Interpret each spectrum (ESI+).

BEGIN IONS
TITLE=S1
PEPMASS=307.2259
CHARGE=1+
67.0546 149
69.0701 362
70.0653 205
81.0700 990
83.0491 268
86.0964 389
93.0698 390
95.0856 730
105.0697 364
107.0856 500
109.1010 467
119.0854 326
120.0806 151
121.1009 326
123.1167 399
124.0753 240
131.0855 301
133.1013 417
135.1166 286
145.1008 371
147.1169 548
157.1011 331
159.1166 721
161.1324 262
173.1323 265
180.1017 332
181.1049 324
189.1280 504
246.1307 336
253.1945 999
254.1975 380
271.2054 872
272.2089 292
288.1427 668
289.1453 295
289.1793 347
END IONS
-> Mass differences fit 2 H2O to 271.2054, 3 H2O to 253.1945. Fragments with one fitting formula: 173.1323 C13H17+, 161.1324 C12H17+, 159.1166 C12H15+, 147.1169 C11H15+, 145.1008 C11H13+, 135.1166 C10H15+, 133.1013 C10H13+, 131.0855 C10H11+, 123.1167 C9H15+, 121.1009 C9H13+, 119.0854 C9H11+, 109.1010 C8H13+, 107.0856 C8H11+, 105.0697 C8H9+, 95.0856 C7H11+, 93.0698 C7H9+, 86.0964 C5H12N+, 81.0700 C6H9+, 70.0653 C4H8N+, 69.0701 C5H9+, 67.0546 C5H7+. RT 169 s.

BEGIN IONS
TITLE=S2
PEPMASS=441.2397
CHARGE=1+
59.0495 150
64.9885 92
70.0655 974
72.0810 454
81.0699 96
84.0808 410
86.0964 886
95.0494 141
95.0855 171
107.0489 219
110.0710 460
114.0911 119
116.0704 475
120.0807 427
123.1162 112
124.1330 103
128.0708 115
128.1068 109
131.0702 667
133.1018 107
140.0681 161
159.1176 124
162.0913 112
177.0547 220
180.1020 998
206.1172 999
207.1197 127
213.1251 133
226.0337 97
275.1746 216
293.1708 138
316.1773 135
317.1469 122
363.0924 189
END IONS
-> Fragments with one fitting formula: 159.1176 C12H15+, 133.1018 C10H13+, 123.1162 C9H15+, 120.0807 C8H10N+, 116.0704 C5H10NO2+, 95.0855 C7H11+, 86.0964 C5H12N+, 84.0808 C5H10N+, 81.0699 C6H9+, 72.0810 C4H10N+, 70.0655 C4H8N+, 59.0495 C3H7O+. RT 174 s.

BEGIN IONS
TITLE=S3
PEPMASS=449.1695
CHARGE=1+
51.0805 25
69.0703 54 C5H9+
70.0655 357 C4H8N+
72.0810 131 C4H10N+
81.0700 44 C6H9+
84.0809 73 C5H10N+
86.0965 413 C5H12N+
95.0856 38 C7H11+
109.1008 45 C8H13+
116.0707 139 C5H10NO2+
118.0863 68 C5H12NO2+
120.0807 141 C8H10N+
121.1017 40 C9H13+
125.0964 61 C8H13O+
151.1115 38 C10H15O+
156.0770 54
159.1161 38 C12H15+
177.0548 37 C10H9O3+
178.0855 68 C10H12NO2+
187.1092 42 C11H16NaO+
262.1059 36
308.1121 195
401.8227 41
444.4655 40
449.1670 999 C23H26N2NaO6+ precursor
END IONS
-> Tentative composition C23H26N2NaO6+. Another ion of the same compound would help confirm this. RT 176 s.

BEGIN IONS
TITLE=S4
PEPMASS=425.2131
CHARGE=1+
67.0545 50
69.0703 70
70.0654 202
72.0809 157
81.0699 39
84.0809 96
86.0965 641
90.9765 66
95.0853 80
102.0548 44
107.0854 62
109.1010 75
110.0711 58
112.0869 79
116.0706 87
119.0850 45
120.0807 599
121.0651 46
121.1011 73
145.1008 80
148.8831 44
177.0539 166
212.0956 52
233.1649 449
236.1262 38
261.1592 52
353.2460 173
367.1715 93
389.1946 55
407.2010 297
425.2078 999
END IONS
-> Mass differences fit H2O to 407.2010. Fragments with one fitting formula: 145.1008 C11H13+, 121.1011 C9H13+, 120.0807 C8H10N+, 119.0850 C9H11+, 116.0706 C5H10NO2+, 109.1010 C8H13+, 107.0854 C8H11+, 102.0548 C4H8NO2+, 95.0853 C7H11+, 86.0965 C5H12N+, 84.0809 C5H10N+, 81.0699 C6H9+, 72.0809 C4H10N+, 70.0654 C4H8N+, 69.0703 C5H9+, 67.0545 C5H7+. Ranked ion formulas (unconfirmed): C20H34N4O2PS+ 0.20. RT 181 s.

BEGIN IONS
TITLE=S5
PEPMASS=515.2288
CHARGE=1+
59.0496 29
70.0654 109 C4H8N+
72.0811 46 C4H10N+
84.0807 32
86.0965 114 C5H12N+
116.0704 87 C5H10NO2+
120.0808 973 C8H10N+
121.0839 35
126.0216 87
130.0497 52 C5H8NO3+
130.0649 173 C9H8N+
131.0699 27
132.0804 166 C9H10N+
133.1012 27
136.0760 37
140.0682 247 C5H8N4O+•
144.0803 40
147.0914 242 C9H11N2+
159.0918 407 C10H11N2+
162.0552 29
169.0757 44 C11H9N2+
170.0598 33
175.0866 999 C10H11N2O+
176.0901 102
177.0560 27
182.0800 33
187.0865 340 C11H11N2O+
204.9623 27
261.1377 49 C18H17N2+
306.1594 529 C19H20N3O+
307.1631 87
334.1543 321 C20H20N3O2+ loss of C9H11NO3
335.1557 46
351.1343 147 C20H19N2O4+ loss of C9H12N2O
352.1347 28
368.1599 49 C20H22N3O4+ loss of C9H9NO
END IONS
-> Likely NC(Cc1ccccc1)C(=O)NC(Cc1c[nH]c2ccccc12)C(=O)NC(Cc1ccc(O)cc1)C(=O)O or a close isomer (C29H30N4O5, [M+H]+). Likely class: Polypeptides. RT 189 s.
Chance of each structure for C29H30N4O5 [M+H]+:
  NC(Cc1ccccc1)C(=O)NC(Cc1c[nH]c2ccccc12)C(=O)NC(Cc1ccc(O)cc1)C(=O)O (77%)
  something else (23%)

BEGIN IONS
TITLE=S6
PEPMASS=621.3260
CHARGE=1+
59.0495 103 C3H7O+
70.0654 57 C4H8N+
72.0811 29
84.0807 38
86.0964 203 C5H12N+
87.0443 30
89.0597 201
116.0705 98 C5H10NO2+
117.0907 28
120.0809 94 C8H10N+
129.1026 36
133.0856 118
140.0679 40
177.1116 41
180.1010 34
214.9362 26
280.0569 25
299.1375 115 C17H19N2O3+
311.1739 102 C19H23N2O2+
333.1818 40
346.1898 49 C22H24N3O+
348.2060 121 C22H26N3O+
358.1493 35
373.1757 999 C20H25N2O5+
374.1770 202
392.1978 40 C23H26N3O3+
406.2117 47 C24H28N3O3+
421.2360 43
447.3462 26
464.2178 256 C26H30N3O5+ loss of C8H15NO2
465.2240 265 C28H33O6+ loss of C6H12N4O
466.2308 152 C26H32N3O5+ loss of C8H13NO2
496.2464 105
497.2500 118 C29H37O7+ loss of C5H8N4
589.3016 194 C33H41N4O6+ loss of CH4O
590.3085 54
END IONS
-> Tentative composition C34H45N4O7+. RT 192 s.

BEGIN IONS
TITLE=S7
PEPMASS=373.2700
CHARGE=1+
67.0547 61 C5H7+
69.0702 118 C5H9+
70.0654 60 C4H8N+
72.0810 188 C4H10N+
81.0701 316 C6H9+
86.0965 285 C5H12N+
93.0699 141 C7H9+
95.0855 190 C7H11+
99.0804 142 C6H11O+
105.0699 176 C8H9+
107.0855 197 C8H11+
109.1012 185 C8H13+
119.0853 189 C9H11+
121.1009 220 C9H13+
123.0804 60 C8H11O+
124.0756 66 C7H10NO+
130.0652 640 C9H8N+
131.0855 67 C10H11+
133.1008 150 C10H13+
135.1168 138 C10H15+
137.0958 56 C9H13O+
145.1012 160 C11H13+
147.0440 135 C9H7O2+
147.1166 139 C11H15+
149.1324 71 C11H17+
159.1169 230 C12H15+
161.1323 114 C12H17+
173.1324 121 C13H17+
179.0340 298 C9H7O4+ loss of C10H30N2O
199.1480 169 C15H19+ loss of C4H18N2O5
213.1632 137 C16H21+ loss of C3H16N2O5
232.0960 191
235.0963 68
355.2626 999
356.2643 276
373.2682 327 C19H37N2O5+ precursor
END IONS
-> Tentative composition C19H37N2O5+. May be an in-source fragment. RT 194 s.

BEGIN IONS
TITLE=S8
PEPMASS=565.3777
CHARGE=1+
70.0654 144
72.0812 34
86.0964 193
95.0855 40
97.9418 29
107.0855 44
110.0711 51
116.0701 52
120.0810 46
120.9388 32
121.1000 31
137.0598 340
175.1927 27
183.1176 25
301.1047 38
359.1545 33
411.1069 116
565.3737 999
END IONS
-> Fragments with one fitting formula: 120.0810 C8H10N+, 116.0701 C5H10NO2+, 107.0855 C8H11+, 95.0855 C7H11+, 86.0964 C5H12N+, 72.0812 C4H10N+, 70.0654 C4H8N+. RT 197 s.

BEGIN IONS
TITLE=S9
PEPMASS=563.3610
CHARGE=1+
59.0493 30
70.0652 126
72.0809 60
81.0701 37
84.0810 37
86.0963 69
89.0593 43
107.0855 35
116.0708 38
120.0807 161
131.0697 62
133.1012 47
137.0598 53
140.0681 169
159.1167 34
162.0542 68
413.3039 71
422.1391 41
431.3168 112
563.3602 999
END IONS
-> Mass differences fit C5H8O4 to 431.3168. Fragments with one fitting formula: 159.1167 C12H15+, 133.1012 C10H13+, 120.0807 C8H10N+, 116.0708 C5H10NO2+, 107.0855 C8H11+, 89.0593 C4H9O2+, 86.0963 C5H12N+, 84.0810 C5H10N+, 81.0701 C6H9+, 72.0809 C4H10N+, 70.0652 C4H8N+, 59.0493 C3H7O+. RT 201 s.

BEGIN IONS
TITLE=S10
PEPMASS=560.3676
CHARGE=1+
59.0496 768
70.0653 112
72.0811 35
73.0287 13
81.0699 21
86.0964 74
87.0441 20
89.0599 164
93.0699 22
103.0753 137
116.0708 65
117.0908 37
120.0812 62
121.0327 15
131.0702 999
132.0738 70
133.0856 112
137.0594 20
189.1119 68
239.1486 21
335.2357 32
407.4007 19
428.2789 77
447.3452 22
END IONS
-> Fragments with one fitting formula: 120.0812 C8H10N+, 116.0708 C5H10NO2+, 89.0599 C4H9O2+, 86.0964 C5H12N+, 70.0653 C4H8N+, 59.0496 C3H7O+. RT 202 s.

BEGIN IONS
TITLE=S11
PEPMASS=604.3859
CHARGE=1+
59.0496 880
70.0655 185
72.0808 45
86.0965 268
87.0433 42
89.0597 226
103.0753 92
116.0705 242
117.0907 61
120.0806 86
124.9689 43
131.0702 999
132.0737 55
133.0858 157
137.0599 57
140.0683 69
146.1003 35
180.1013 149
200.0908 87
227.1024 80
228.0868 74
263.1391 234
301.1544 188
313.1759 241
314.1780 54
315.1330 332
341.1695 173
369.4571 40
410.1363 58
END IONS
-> Fragments with one fitting formula: 120.0806 C8H10N+, 116.0705 C5H10NO2+, 89.0597 C4H9O2+, 86.0965 C5H12N+, 70.0655 C4H8N+, 59.0496 C3H7O+. RT 206 s.

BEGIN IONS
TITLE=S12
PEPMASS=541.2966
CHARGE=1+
59.0496 390 C3H7O+
70.0653 77 C4H8N+
81.0701 43 C6H9+
95.0855 31
103.0751 36
116.0706 564 C5H10NO2+
117.0905 30
120.0806 221 C8H10N+
121.1008 27
122.0601 107 C7H8NO+
131.0703 345 C6H11O3+
138.0913 746 C8H12NO+
139.0945 49
140.0684 33
140.1068 158 C8H14NO+
142.0267 23
149.0959 38
189.1272 90 C13H17O+
207.1492 168 C12H19N2O+
223.1798 23
227.1020 98 C10H15N2O4+
235.1441 114 C13H19N2O2+
251.1752 999 C14H23N2O2+
252.1789 129
263.1385 194 C14H19N2O3+
279.1699 579 C15H23N2O3+
280.1730 98
331.0811 36
348.9656 26
382.2120 73 C22H28N3O3+ loss of C7H13NO3
398.2455 39
426.2368 192 C24H32N3O4+ loss of C5H9NO2
427.2410 103
440.9588 23
474.7188 23
541.2986 171 C29H41N4O6+ precursor
END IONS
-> Ion C29H41N4O6+, likely [M+H]+ of C29H40N4O6; structure open. RT 245 s.

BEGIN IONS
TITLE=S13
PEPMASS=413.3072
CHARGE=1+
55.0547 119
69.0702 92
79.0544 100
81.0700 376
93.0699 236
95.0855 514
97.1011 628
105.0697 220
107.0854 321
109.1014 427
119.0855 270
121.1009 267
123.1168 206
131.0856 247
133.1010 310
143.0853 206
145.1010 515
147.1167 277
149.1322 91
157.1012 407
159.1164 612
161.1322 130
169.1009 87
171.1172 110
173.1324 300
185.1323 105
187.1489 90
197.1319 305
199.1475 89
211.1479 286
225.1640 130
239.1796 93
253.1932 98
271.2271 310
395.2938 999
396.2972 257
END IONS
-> Ranked ion formulas (unconfirmed): C27H41O3+ 0.74. If C27H41O3+: fragments: 395.2938 C27H39O2+, 271.2271 C16H31O3+, 253.1932 C19H25+, 239.1796 C18H23+, 225.1640 C17H21+, 211.1479 C16H19+, 199.1475 C15H19+, 197.1319 C15H17+, 187.1489 C14H19+, 185.1323 C14H17+, 173.1324 C13H17+, 171.1172 C13H15+, 169.1009 C13H13+, 161.1322 C12H17+, 159.1164 C12H15+, 157.1012 C12H13+, 149.1322 C11H17+, 147.1167 C11H15+, 145.1010 C11H13+, 143.0853 C11H11+, 133.1010 C10H13+, 131.0856 C10H11+, 123.1168 C9H15+, 121.1009 C9H13+, 119.0855 C9H11+, 109.1014 C8H13+, 107.0854 C8H11+, 105.0697 C8H9+, 97.1011 C7H13+, 95.0855 C7H11+, 93.0699 C7H9+, 81.0700 C6H9+, 79.0544 C6H7+, 69.0702 C5H9+, 55.0547 C4H7+. RT 275 s.

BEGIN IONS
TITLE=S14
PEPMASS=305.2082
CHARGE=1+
55.0548 12
57.0704 18
58.0656 19
69.0701 11
79.0547 12
81.0702 17
90.9767 44
91.0542 69 C7H7+
93.0698 18
95.0854 61 C7H11+
97.1011 11
107.0856 18
109.1009 39
113.0595 60 C6H9O2+ loss of C13H20O
123.1165 22
126.1036 15
137.0965 14
149.0961 999 C10H13O+ loss of C9H16O2
150.0677 67
150.0994 96
151.0753 370 C9H11O2+ loss of C10H18O
151.1119 15
162.0680 23
163.0755 22
177.0905 14
180.1017 19
181.1050 13
189.0912 45 C12H13O2+ loss of C7H16O
191.1064 81 C12H15O2+ loss of C7H14O
212.2368 18
229.1230 13
244.1411 17
270.1621 12
287.1645 22
288.1703 43
305.2047 27
END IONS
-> Ion C19H29O3+, likely [M+H]+ of C19H28O3; structure open. RT 276 s.
Chance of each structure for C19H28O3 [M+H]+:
  Cc1cc(C)c2c(c1C)OC(C)(CCCC(C)C(=O)O)CC2 (in silico) (15%)
  something else (85%)

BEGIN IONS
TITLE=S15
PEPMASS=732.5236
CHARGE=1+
57.0339 82 C3H5O+
59.0496 999 C3H7O+
60.0529 36
81.0701 18
95.0856 15
99.0804 10
103.0750 13
115.0754 46 C6H11O2+
117.0544 109 C5H9O3+
117.0909 387 C6H13O2+
118.0946 13
131.0700 102 C6H11O3+
175.1331 132 C9H19O3+
233.1743 53 C12H25O4+
291.2169 11
447.3467 16
END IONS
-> Tentative composition C37H75NNaO11+. Another ion of the same compound would help confirm this. RT 294 s.

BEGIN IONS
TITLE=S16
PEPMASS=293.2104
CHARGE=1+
55.0547 31 C4H7+
67.0546 124 C5H7+
69.0701 60 C5H9+
71.0857 40 C5H11+
79.0544 41 C6H7+
81.0701 194 C6H9+
83.0857 54 C6H11+
93.0698 63 C7H9+
95.0490 42 C6H7O+ loss of C12H22O2
95.0856 190 C7H11+ loss of C11H18O3
99.0803 30 C6H11O+ loss of C12H18O2
105.0697 53 C8H9+ loss of C10H20O3
106.0651 241
107.0856 55 C8H11+ loss of C10H18O3
109.1011 99 C8H13+ loss of C10H16O3
119.0853 39 C9H11+ loss of C9H18O3
121.1010 58 C9H13+ loss of C9H16O3
123.1166 44 C9H15+ loss of C9H14O3
131.0852 41 C10H11+ loss of C8H18O3
133.1013 60 C10H13+ loss of C8H16O3
135.1165 40 C10H15+ loss of C8H14O3
137.1321 33 C10H17+ loss of C8H12O3
145.1011 37 C11H13+ loss of C7H16O3
147.1171 52 C11H15+ loss of C7H14O3
149.1323 26 C11H17+ loss of C7H12O3
151.1117 87 C10H15O+ loss of C8H14O2
159.1168 46 C12H15+ loss of C6H14O3
161.1322 29 C12H17+ loss of C6H12O3
163.1113 28 C11H15O+ loss of C7H14O2
165.1271 30 C11H17O+ loss of C7H12O2
177.1275 35 C12H17O+ loss of C6H12O2
257.1897 39 C18H25O+ loss of 2 H2O
260.1644 87
275.1997 193 C18H27O2+ loss of H2O
276.2037 39
293.2104 999 C18H29O3+ precursor
END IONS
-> Composition C18H29O3+; not identified further. Likely class: Fatty Acyls. RT 299 s.
Chance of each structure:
  FA 18:4+1O, CCC=CCC1C(=O)C=CC1CCCCCCCC(=O)O as [M+H]+ (10%)
  12-[(Z)-1-hydroxyhex-3-enoxy]dodeca-9,11-dienoic acid, CCC=CCC(O)OC=CC=CCCCCCCCC(=O)O as [M+H-H2O]+ (4%)
  something else (86%)

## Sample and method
Organism: Mus musculus
Mass spectrometer: Q Exactive
Preparation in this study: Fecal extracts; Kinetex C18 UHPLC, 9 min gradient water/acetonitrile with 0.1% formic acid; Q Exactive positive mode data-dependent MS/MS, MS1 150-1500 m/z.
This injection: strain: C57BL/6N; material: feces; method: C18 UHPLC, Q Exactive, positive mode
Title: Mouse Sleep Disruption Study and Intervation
Tags: Sleep Disruption
